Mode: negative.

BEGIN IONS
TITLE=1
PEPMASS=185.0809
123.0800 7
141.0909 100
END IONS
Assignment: Likely formula C9H14O4 ([M-H]-, ion C9H13O4-).

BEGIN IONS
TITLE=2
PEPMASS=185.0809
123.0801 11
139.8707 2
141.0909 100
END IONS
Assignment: Likely formula C9H14O4 ([M-H]-, ion C9H13O4-).

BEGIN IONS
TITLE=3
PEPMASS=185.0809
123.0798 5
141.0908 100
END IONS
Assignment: Best ion formula, uncertain: C9H13O4-. A better scan would help confirm this.

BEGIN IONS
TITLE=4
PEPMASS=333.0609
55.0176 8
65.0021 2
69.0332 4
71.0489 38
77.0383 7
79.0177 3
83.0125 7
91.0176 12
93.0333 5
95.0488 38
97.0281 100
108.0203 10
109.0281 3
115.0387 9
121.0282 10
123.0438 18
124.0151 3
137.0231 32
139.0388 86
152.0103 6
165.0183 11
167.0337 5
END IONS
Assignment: Ion formula C16H13O8-; adduct and structure open.

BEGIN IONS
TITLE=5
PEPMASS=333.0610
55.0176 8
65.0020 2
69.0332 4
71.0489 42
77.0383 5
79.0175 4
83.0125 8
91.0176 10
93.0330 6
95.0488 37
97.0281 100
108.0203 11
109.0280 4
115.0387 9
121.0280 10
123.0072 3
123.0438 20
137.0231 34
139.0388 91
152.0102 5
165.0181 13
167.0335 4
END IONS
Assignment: Ion formula C16H13O8-; adduct and structure open.

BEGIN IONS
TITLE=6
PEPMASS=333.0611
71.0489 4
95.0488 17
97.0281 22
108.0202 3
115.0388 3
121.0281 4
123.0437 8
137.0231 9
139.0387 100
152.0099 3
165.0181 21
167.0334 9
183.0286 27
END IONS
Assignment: Likely formula C16H14O8 ([M-H]-, ion C16H13O8-).

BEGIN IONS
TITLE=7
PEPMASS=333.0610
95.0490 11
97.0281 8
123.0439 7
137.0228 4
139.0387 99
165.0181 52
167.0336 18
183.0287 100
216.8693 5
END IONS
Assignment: Likely formula C16H14O8 ([M-H]-, ion C16H13O8-).

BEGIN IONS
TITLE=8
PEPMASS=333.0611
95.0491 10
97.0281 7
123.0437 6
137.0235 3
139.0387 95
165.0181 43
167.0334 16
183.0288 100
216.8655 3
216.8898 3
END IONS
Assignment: Likely formula C16H14O8 ([M-H]-, ion C16H13O8-).
